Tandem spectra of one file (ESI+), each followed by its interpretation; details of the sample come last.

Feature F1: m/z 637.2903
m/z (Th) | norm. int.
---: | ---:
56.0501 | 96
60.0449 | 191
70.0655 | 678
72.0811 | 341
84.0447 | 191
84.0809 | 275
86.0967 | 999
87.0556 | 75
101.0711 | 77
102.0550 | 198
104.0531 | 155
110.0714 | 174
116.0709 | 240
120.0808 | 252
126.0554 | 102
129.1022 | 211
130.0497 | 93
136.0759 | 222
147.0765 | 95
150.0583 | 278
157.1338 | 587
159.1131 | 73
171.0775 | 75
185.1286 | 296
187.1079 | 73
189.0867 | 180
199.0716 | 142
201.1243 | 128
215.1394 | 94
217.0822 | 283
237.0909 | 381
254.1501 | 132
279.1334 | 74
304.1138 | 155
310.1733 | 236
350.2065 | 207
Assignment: Small ions: 147.0765 C5H11N2O3+, 130.0497 C5H8NO3+, 126.0554 C6H8NO2+, 116.0709 C5H10NO2+, 102.0550 C4H8NO2+, 101.0711 C4H9N2O+, 87.0556 C3H7N2O+, 86.0967 C5H12N+, 84.0809 C5H10N+, 84.0447 C4H6NO+, 72.0811 C4H10N+, 70.0655 C4H8N+, 60.0449 C2H6NO+, 56.0501 C3H6N+. Often a marker: 86.0967 (leucine or isoleucine immonium), 84.0809 (lysine or pipecolate immonium), 84.0447 (glutamate or glutamine fragment); isomers are possible. Eluted at 111 s.

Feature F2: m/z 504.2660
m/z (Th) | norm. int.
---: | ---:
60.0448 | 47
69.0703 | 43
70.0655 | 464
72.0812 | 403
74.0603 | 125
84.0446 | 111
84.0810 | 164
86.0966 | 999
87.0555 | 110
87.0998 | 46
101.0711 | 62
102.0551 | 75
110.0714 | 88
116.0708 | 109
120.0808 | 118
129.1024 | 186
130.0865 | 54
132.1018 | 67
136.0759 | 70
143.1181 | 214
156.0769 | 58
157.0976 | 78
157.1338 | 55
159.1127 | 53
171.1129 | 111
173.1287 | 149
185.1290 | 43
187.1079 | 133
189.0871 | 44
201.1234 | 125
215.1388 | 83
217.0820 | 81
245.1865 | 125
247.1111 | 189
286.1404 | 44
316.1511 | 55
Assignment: Best ion formula, uncertain: C21H38N5O9+. Another ion of the same compound would help confirm this. Eluted at 110 s.
Peak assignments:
- m/z 316.1511 C13H22N3O6+ loss of C8H16N2O3
- m/z 286.1404 C12H20N3O5+
- m/z 247.1111 C18H15O+
- m/z 245.1865 C12H25N2O3+
- m/z 217.0820 C8H13N2O5+
- m/z 215.1388 C10H19N2O3+
- m/z 201.1234 C9H17N2O3+
- m/z 189.0871 C7H13N2O4+
- m/z 187.1079 C8H15N2O3+
- m/z 185.1290 C9H17N2O2+
- m/z 173.1287 C8H17N2O2+
- m/z 171.1129 C8H15N2O2+
- m/z 159.1127 C7H15N2O2+
- m/z 157.1338 C8H17N2O+
- m/z 157.0976 C7H13N2O2+
- m/z 156.0769 C6H10N3O2+
- m/z 143.1181 C7H15N2O+
- m/z 136.0759 C8H10NO+
- m/z 132.1018 C6H14NO2+
- m/z 130.0865 C6H12NO2+
- m/z 129.1024 C6H13N2O+
- m/z 116.0708 C5H10NO2+
- m/z 110.0714 C5H8N3+
- m/z 102.0551 C4H8NO2+
- m/z 101.0711 C4H9N2O+
- m/z 87.0555 C3H7N2O+
- m/z 86.0966 C5H12N+
- m/z 84.0810 C5H10N+
- m/z 84.0446 C4H6NO+
- m/z 74.0603 C3H8NO+
- m/z 72.0812 C4H10N+
- m/z 70.0655 C4H8N+
- m/z 69.0703 C5H9+
- m/z 60.0448 C2H6NO+

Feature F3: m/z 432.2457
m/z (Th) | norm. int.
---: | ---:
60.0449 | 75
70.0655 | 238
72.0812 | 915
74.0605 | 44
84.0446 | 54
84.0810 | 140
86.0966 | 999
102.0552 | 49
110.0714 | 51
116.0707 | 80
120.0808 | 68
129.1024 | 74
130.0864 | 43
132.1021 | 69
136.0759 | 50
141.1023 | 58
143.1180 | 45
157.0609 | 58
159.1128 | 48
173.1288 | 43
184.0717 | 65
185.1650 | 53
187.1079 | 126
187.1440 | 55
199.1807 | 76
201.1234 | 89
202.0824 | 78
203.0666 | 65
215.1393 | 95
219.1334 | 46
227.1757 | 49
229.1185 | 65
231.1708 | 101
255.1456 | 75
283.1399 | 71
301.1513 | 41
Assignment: C18H34N5O7+; most likely C18H33N5O7 as [M+H]+. No structure assigned. Eluted at 111 s.
Peak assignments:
- m/z 301.1513 C12H21N4O5+ loss of C6H13NO2
- m/z 283.1399 C12H19N4O4+ loss of C6H15NO3
- m/z 231.1708 C11H23N2O3+
- m/z 229.1185 C10H17N2O4+
- m/z 227.1757 C12H23N2O2+
- m/z 219.1334 C9H19N2O4+
- m/z 215.1393 C10H19N2O3+
- m/z 203.0666 C7H11N2O5+
- m/z 202.0824 C7H12N3O4+
- m/z 201.1234 C9H17N2O3+
- m/z 199.1807 C11H23N2O+
- m/z 187.1440 C9H19N2O2+
- m/z 187.1079 C8H15N2O3+
- m/z 185.1650 C10H21N2O+
- m/z 184.0717 C7H10N3O3+
- m/z 173.1288 C8H17N2O2+
- m/z 159.1128 C7H15N2O2+
- m/z 157.0609 C6H9N2O3+
- m/z 143.1180 C7H15N2O+
- m/z 141.1023 C7H13N2O+
- m/z 136.0759 C8H10NO+
- m/z 132.1021 C6H14NO2+
- m/z 130.0864 C6H12NO2+
- m/z 129.1024 C6H13N2O+
- m/z 116.0707 C5H10NO2+
- m/z 110.0714 C5H8N3+
- m/z 102.0552 C4H8NO2+
- m/z 86.0966 C5H12N+
- m/z 84.0810 C5H10N+
- m/z 84.0446 C4H6NO+
- m/z 74.0605 C3H8NO+
- m/z 72.0812 C4H10N+
- m/z 70.0655 C4H8N+
- m/z 60.0449 C2H6NO+

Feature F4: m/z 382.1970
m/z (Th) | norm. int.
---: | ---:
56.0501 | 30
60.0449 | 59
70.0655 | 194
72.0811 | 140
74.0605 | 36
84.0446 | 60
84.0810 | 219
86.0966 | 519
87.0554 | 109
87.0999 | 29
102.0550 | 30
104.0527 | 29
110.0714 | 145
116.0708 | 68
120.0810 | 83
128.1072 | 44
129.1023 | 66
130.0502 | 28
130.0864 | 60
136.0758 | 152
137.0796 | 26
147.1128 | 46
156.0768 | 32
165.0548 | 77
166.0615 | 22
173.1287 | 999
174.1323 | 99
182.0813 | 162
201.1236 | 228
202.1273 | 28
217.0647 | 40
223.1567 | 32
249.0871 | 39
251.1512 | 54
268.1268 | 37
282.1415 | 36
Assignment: C18H28N3O6+; most likely C18H27N3O6 as [M+H]+. No structure assigned. Class: Polypeptides. Eluted at 114 s.
Peak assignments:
- m/z 201.1236 C9H17N2O3+ loss of C9H11NO3
- m/z 182.0813 C9H12NO3+
- m/z 173.1287 C8H17N2O2+
- m/z 165.0548 C9H9O3+
- m/z 147.1128 C6H15N2O2+
- m/z 136.0758 C8H10NO+
- m/z 130.0864 C6H12NO2+
- m/z 129.1023 C6H13N2O+
- m/z 128.1072 C7H14NO+
- m/z 116.0708 C5H10NO2+
- m/z 110.0714 C5H8N3+
- m/z 87.0554 C3H7N2O+
- m/z 86.0966 C5H12N+
- m/z 84.0810 C5H10N+
- m/z 84.0446 C4H6NO+
- m/z 72.0811 C4H10N+
- m/z 70.0655 C4H8N+
- m/z 60.0449 C2H6NO+
Structure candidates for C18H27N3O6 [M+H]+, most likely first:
- Ser-Leu-Tyr, CC(C)CC(NC(=O)C(N)CO)C(=O)NC(Cc1ccc(O)cc1)C(=O)O: 30%
- Ser-Ile-Tyr, CCC(C)C(NC(=O)C(N)CO)C(=O)NC(Cc1ccc(O)cc1)C(=O)O: 12%
- not listed: 58%

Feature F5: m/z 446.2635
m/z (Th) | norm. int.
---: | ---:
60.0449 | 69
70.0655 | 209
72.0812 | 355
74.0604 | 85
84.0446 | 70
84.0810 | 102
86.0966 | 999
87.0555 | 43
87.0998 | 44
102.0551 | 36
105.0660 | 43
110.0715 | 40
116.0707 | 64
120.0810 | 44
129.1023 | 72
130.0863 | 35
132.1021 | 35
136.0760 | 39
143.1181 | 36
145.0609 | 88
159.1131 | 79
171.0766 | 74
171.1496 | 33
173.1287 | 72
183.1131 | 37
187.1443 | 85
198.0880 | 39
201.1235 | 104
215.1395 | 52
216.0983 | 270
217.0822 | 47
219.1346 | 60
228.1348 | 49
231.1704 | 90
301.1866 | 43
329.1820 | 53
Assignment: Best ion formula, uncertain: C19H36N5O7+. A better scan would help confirm this. Eluted at 110 s.
Peak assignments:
- m/z 329.1820 C14H25N4O5+ loss of C5H11NO2
- m/z 301.1866 C13H25N4O4+ loss of C6H11NO3
- m/z 231.1704 C11H23N2O3+
- m/z 228.1348 C10H18N3O3+
- m/z 219.1346 C9H19N2O4+
- m/z 217.0822 C8H13N2O5+
- m/z 216.0983 C8H14N3O4+
- m/z 215.1395 C10H19N2O3+
- m/z 201.1235 C9H17N2O3+
- m/z 187.1443 C9H19N2O2+
- m/z 173.1287 C8H17N2O2+
- m/z 171.0766 C7H11N2O3+
- m/z 159.1131 C7H15N2O2+
- m/z 145.0609 C5H9N2O3+
- m/z 129.1023 C6H13N2O+
- m/z 116.0707 C5H10NO2+
- m/z 110.0715 C5H8N3+
- m/z 105.0660 C3H9N2O2+
- m/z 87.0555 C3H7N2O+
- m/z 86.0966 C5H12N+
- m/z 84.0810 C5H10N+
- m/z 84.0446 C4H6NO+
- m/z 74.0604 C3H8NO+
- m/z 72.0812 C4H10N+
- m/z 70.0655 C4H8N+
- m/z 60.0449 C2H6NO+

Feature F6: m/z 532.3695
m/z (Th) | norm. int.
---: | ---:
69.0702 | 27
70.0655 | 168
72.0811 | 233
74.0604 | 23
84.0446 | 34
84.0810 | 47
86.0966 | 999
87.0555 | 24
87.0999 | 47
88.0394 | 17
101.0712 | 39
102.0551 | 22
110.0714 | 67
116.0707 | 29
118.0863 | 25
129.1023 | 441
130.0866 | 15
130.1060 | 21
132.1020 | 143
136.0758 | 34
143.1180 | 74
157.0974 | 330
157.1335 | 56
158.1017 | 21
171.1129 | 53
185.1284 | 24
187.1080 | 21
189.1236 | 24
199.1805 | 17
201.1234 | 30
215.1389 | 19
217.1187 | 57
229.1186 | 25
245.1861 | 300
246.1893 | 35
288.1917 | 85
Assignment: Small ions: 86.0966 C5H12N+, 72.0811 C4H10N+, 70.0655 C4H8N+. Often a marker: 86.0966 (leucine or isoleucine immonium), 70.0655 (proline immonium); isomers are possible. Eluted at 110 s.

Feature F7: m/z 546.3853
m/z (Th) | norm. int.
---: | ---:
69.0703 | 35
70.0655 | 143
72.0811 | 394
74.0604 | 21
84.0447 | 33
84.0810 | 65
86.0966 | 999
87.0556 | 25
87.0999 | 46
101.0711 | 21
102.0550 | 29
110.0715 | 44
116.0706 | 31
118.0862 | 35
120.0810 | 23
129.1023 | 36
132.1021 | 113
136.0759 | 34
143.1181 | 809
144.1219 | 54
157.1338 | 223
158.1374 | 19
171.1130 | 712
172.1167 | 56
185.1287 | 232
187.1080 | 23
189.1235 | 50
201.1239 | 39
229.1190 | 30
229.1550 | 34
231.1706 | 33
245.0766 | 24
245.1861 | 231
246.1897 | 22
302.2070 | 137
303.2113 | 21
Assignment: Small ions: 86.0966 C5H12N+, 84.0810 C5H10N+, 72.0811 C4H10N+, 70.0655 C4H8N+. Often a marker: 86.0966 (leucine or isoleucine immonium); isomers are possible. Eluted at 110 s.

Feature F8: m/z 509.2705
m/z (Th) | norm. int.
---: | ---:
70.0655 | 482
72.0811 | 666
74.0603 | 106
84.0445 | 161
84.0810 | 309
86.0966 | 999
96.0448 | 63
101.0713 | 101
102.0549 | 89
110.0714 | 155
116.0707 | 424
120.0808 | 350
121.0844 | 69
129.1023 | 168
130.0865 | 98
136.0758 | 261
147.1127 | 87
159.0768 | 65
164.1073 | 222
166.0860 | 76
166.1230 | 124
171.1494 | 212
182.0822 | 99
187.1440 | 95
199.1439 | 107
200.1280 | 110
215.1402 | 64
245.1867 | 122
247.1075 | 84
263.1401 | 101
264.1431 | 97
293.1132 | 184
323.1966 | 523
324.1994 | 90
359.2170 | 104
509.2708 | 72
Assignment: Small ions: 147.1127 C6H15N2O2+, 130.0865 C6H12NO2+, 116.0707 C5H10NO2+, 102.0549 C4H8NO2+, 101.0713 C4H9N2O+, 96.0448 C5H6NO+, 86.0966 C5H12N+, 84.0810 C5H10N+, 84.0445 C4H6NO+, 74.0603 C3H8NO+, 72.0811 C4H10N+, 70.0655 C4H8N+. Often a marker: 86.0966 (leucine or isoleucine immonium), 84.0810 (lysine or pipecolate immonium), 84.0445 (glutamate or glutamine fragment); isomers are possible. Eluted at 109 s.

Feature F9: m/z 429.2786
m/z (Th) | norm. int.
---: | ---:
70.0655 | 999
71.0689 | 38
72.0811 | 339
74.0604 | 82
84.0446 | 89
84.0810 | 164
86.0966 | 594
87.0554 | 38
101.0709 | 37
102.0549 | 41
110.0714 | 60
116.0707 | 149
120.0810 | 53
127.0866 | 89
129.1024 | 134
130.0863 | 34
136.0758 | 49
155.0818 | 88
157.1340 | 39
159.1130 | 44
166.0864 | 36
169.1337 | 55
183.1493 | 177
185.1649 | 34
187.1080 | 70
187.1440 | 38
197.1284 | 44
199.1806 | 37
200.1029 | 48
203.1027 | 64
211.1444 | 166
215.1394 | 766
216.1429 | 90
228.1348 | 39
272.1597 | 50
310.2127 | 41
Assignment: Small ions: 116.0707 C5H10NO2+, 86.0966 C5H12N+, 84.0810 C5H10N+, 84.0446 C4H6NO+, 74.0604 C3H8NO+, 72.0811 C4H10N+, 70.0655 C4H8N+. Often a marker: 86.0966 (leucine or isoleucine immonium), 84.0810 (lysine or pipecolate immonium), 70.0655 (proline immonium); isomers are possible. Candidate ion formulas, none certain: C22H41N2O4S+ 0.42. Eluted at 108 s.

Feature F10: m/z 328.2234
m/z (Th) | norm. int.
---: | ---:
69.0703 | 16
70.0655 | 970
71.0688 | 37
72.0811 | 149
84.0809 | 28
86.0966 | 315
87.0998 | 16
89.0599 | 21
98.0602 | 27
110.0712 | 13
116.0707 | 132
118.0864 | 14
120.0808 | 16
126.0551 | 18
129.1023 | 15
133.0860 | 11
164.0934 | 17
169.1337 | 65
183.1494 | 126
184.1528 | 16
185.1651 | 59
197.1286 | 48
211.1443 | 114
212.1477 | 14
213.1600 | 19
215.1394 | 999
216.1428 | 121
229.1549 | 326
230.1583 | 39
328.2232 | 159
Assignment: [M+H]+ of C16H29N3O4; a weak lead is CCC(C)C(NC(=O)C1CCCN1C(=O)C(N)C(C)C)C(=O)O or something close to it. Class: Carboxylic acids and derivatives. Eluted at 112 s.
Peak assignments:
- m/z 328.2232 precursor
- m/z 229.1549 C11H21N2O3+ loss of C5H9NO
- m/z 215.1394 C10H19N2O3+ loss of C6H11NO
- m/z 211.1443 C11H19N2O2+ loss of C5H11NO2
- m/z 197.1286 C10H17N2O2+ loss of C6H13NO2
- m/z 185.1651 C10H21N2O+ loss of C6H9NO3
- m/z 183.1494 C10H19N2O+ loss of C6H11NO3
- m/z 169.1337 C9H17N2O+ loss of C7H13NO3
- m/z 116.0707 C5H10NO2+
- m/z 86.0966 C5H12N+
- m/z 72.0811 C4H10N+
- m/z 70.0655 C4H8N+
Structure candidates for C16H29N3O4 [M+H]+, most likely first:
- Ile-Pro-Val, CCC(C)C(N)C(=O)N1CCCC1C(=O)NC(C(=O)O)C(C)C: 28%
- Leu-Pro-Val, CC(C)CC(N)C(=O)N1CCCC1C(=O)NC(C(=O)O)C(C)C: 10%
- CCC(C)C(NC(=O)C1CCCN1C(=O)C(N)C(C)C)C(=O)O: 3%
- not listed: 59%

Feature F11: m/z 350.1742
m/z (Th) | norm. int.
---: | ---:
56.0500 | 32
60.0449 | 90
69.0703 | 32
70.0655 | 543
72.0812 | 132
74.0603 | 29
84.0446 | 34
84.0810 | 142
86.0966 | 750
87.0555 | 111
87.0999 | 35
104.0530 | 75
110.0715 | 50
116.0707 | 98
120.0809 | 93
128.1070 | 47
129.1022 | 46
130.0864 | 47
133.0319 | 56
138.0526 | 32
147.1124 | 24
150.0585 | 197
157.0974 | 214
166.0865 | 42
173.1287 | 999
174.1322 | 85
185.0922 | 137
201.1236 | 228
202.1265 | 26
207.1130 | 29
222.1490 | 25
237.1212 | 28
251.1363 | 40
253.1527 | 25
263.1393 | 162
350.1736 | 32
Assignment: C14H28N3O5S+; most likely C14H27N3O5S as [M+H]+. No structure assigned. Class: Carboxylic acids and derivatives. Eluted at 112 s.
Peak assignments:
- m/z 350.1736 precursor
- m/z 263.1393 C14H19N2O3+ loss of H9NO2S
- m/z 201.1236 C9H17N2O3+ loss of C5H11NO2S
- m/z 185.0922 C8H13N2O3+ loss of C6H15NO2S
- m/z 173.1287 C8H17N2O2+ loss of C6H11NO3S
- m/z 166.0865 C9H12NO2+ loss of C5H16N2O3S
- m/z 157.0974 C7H13N2O2+ loss of C7H15NO3S
- m/z 150.0585 C5H12NO2S+
- m/z 133.0319 C5H9O2S+
- m/z 130.0864 C6H12NO2+
- m/z 129.1022 C6H13N2O+
- m/z 128.1070 C7H14NO+
- m/z 116.0707 C5H10NO2+
- m/z 110.0715 C5H8N3+
- m/z 104.0530 C4H10NS+
- m/z 87.0555 C3H7N2O+
- m/z 86.0966 C5H12N+
- m/z 84.0810 C5H10N+
- m/z 72.0812 C4H10N+
- m/z 70.0655 C4H8N+
- m/z 60.0449 C2H6NO+
Structure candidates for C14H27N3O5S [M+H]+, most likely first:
- Ser-Ile-Met, CCC(C)C(NC(=O)C(N)CO)C(=O)NC(CCSC)C(=O)O: 30%
- Ser-Leu-Met, CSCCC(NC(=O)C(CC(C)C)NC(=O)C(N)CO)C(=O)O: 16%
- not listed: 54%

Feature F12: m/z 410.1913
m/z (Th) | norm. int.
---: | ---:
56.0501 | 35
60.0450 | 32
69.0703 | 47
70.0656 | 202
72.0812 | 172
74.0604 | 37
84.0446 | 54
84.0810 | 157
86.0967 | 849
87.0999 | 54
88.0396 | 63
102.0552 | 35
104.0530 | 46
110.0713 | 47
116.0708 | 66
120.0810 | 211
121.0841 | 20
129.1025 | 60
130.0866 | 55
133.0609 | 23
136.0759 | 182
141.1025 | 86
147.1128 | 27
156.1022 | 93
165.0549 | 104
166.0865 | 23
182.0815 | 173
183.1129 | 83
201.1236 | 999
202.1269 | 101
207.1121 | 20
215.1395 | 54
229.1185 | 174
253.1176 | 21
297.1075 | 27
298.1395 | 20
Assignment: [M+H]+ of C19H27N3O7; a weak lead is Asp-Ile-Tyr, CCC(C)C(NC(=O)C(N)CC(=O)O)C(=O)NC(Cc1ccc(O)cc1)C(=O)O or something close to it. Class: Polypeptides. Eluted at 109 s.
Peak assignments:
- m/z 229.1185 C10H17N2O4+ loss of C9H11NO3
- m/z 215.1395 C10H19N2O3+ loss of C9H9NO4
- m/z 201.1236 C9H17N2O3+
- m/z 183.1129 C9H15N2O2+
- m/z 182.0815 C9H12NO3+
- m/z 165.0549 C9H9O3+
- m/z 156.1022 C8H14NO2+
- m/z 141.1025 C7H13N2O+
- m/z 136.0759 C8H10NO+
- m/z 130.0866 C6H12NO2+
- m/z 129.1025 C6H13N2O+
- m/z 116.0708 C5H10NO2+
- m/z 110.0713 C5H8N3+
- m/z 88.0396 C3H6NO2+
- m/z 86.0967 C5H12N+
- m/z 84.0810 C5H10N+
- m/z 84.0446 C4H6NO+
- m/z 72.0812 C4H10N+
- m/z 70.0656 C4H8N+
- m/z 69.0703 C5H9+
Structure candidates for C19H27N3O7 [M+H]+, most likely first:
- Asp-Ile-Tyr, CCC(C)C(NC(=O)C(N)CC(=O)O)C(=O)NC(Cc1ccc(O)cc1)C(=O)O: 32%
- Asp-Leu-Tyr, CC(C)CC(NC(=O)C(N)CC(=O)O)C(=O)NC(Cc1ccc(O)cc1)C(=O)O: 8%
- not listed: 60%

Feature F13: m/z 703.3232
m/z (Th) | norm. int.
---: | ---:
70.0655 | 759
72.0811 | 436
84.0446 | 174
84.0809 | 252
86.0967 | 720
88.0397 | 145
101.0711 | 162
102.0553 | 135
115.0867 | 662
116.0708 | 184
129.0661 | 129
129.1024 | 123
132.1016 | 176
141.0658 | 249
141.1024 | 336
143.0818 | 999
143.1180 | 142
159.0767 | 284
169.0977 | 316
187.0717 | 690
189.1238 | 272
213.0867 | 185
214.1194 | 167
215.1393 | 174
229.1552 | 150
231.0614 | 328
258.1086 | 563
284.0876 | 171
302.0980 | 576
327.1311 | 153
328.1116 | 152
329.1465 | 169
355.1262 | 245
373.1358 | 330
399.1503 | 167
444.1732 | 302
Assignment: Candidate ion formulas, none certain: C27H51N4O17+ 0.53. Assuming C27H51N4O17+: assigned ions: 444.1732 C16H30NO13+, 399.1503 C15H27O12+, 355.1262 C14H19N4O7+, 328.1116 C25H14N+, 327.1311 C13H19N4O6+, 284.0876 C11H14N3O6+, 258.1086 C10H16N3O5+, 231.0614 C8H11N2O6+, 229.1552 C11H21N2O3+, 215.1393 C10H19N2O3+, 214.1194 C9H16N3O3+, 213.0867 C9H13N2O4+, 189.1238 C8H17N2O3+, 187.0717 C7H11N2O4+, 169.0977 C8H13N2O2+, 159.0767 C6H11N2O3+, 143.1180 C7H15N2O+, 143.0818 C6H11N2O2+, 141.1024 C7H13N2O+, 141.0658 C6H9N2O2+, 132.1016 C6H14NO2+, 129.1024 C6H13N2O+, 129.0661 C5H9N2O2+, 116.0708 C5H10NO2+, 115.0867 C5H11N2O+, 102.0553 C4H8NO2+, 101.0711 C4H9N2O+, 88.0397 C3H6NO2+, 86.0967 C5H12N+, 84.0809 C5H10N+, 84.0446 C4H6NO+, 72.0811 C4H10N+, 70.0655 C4H8N+. Eluted at 113 s.

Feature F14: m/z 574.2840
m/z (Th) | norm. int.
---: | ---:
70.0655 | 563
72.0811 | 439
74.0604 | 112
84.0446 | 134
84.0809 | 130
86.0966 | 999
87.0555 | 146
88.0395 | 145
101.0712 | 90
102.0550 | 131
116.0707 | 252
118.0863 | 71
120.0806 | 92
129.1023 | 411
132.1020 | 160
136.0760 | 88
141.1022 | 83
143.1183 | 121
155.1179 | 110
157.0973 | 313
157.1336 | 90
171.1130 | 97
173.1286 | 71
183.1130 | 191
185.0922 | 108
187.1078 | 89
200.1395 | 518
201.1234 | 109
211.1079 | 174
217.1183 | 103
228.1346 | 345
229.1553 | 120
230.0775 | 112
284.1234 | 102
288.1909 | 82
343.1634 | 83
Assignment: C23H40N7O10+; most likely C23H39N7O10 as [M+H]+. No structure assigned. Eluted at 109 s.
Peak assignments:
- m/z 284.1234 C12H18N3O5+
- m/z 229.1553 C11H21N2O3+
- m/z 228.1346 C10H18N3O3+
- m/z 217.1183 C9H17N2O4+
- m/z 211.1079 C10H15N2O3+
- m/z 201.1234 C9H17N2O3+
- m/z 200.1395 C9H18N3O2+
- m/z 187.1078 C8H15N2O3+
- m/z 185.0922 C8H13N2O3+
- m/z 183.1130 C9H15N2O2+
- m/z 173.1286 C8H17N2O2+
- m/z 171.1130 C8H15N2O2+
- m/z 157.1336 C8H17N2O+
- m/z 157.0973 C7H13N2O2+
- m/z 155.1179 C8H15N2O+
- m/z 143.1183 C7H15N2O+
- m/z 141.1022 C7H13N2O+
- m/z 136.0760 C8H10NO+
- m/z 132.1020 C6H14NO2+
- m/z 129.1023 C6H13N2O+
- m/z 118.0863 C5H12NO2+
- m/z 116.0707 C5H10NO2+
- m/z 102.0550 C4H8NO2+
- m/z 101.0712 C4H9N2O+
- m/z 88.0395 C3H6NO2+
- m/z 87.0555 C3H7N2O+
- m/z 86.0966 C5H12N+
- m/z 84.0809 C5H10N+
- m/z 84.0446 C4H6NO+
- m/z 74.0604 C3H8NO+
- m/z 72.0811 C4H10N+
- m/z 70.0655 C4H8N+

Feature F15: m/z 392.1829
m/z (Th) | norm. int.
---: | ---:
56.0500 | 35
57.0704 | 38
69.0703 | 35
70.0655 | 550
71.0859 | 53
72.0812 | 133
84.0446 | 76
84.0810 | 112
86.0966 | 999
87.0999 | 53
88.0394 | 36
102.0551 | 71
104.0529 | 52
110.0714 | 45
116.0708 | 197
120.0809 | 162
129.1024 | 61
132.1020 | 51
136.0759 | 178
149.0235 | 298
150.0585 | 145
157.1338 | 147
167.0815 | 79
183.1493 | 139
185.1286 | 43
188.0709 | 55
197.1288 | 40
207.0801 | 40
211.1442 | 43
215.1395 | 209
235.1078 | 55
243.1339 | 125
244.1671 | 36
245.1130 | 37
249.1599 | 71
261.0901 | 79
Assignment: Best ion formula, uncertain: C16H30N3O6S+. Eluted at 114 s.
Peak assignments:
- m/z 261.0901 C10H17N2O4S+ loss of C6H13NO2
- m/z 249.1599 C14H21N2O2+ loss of C2H9NO4S
- m/z 243.1339 C11H19N2O4+ loss of C5H11NO2S
- m/z 215.1395 C10H19N2O3+ loss of C6H11NO3S
- m/z 211.1442 C11H19N2O2+ loss of C5H11NO4S
- m/z 188.0709 C11H10NO2+
- m/z 185.1286 C9H17N2O2+
- m/z 183.1493 C10H19N2O+
- m/z 167.0815 C8H11N2O2+
- m/z 157.1338 C8H17N2O+
- m/z 150.0585 C5H12NO2S+
- m/z 149.0235 C8H5O3+
- m/z 136.0759 C8H10NO+
- m/z 132.1020 C6H14NO2+
- m/z 129.1024 C6H13N2O+
- m/z 116.0708 C5H10NO2+
- m/z 110.0714 C5H8N3+
- m/z 104.0529 C4H10NS+
- m/z 102.0551 C4H8NO2+
- m/z 86.0966 C5H12N+
- m/z 84.0810 C5H10N+
- m/z 84.0446 C4H6NO+
- m/z 72.0812 C4H10N+
- m/z 71.0859 C5H11+
- m/z 70.0655 C4H8N+

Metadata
Sample origin: Mus musculus
MS platform: QExactive
Run details: material: feces; time: 2 weeks; strain: DBA/2J
Data set: Mouse Paroxetine administration
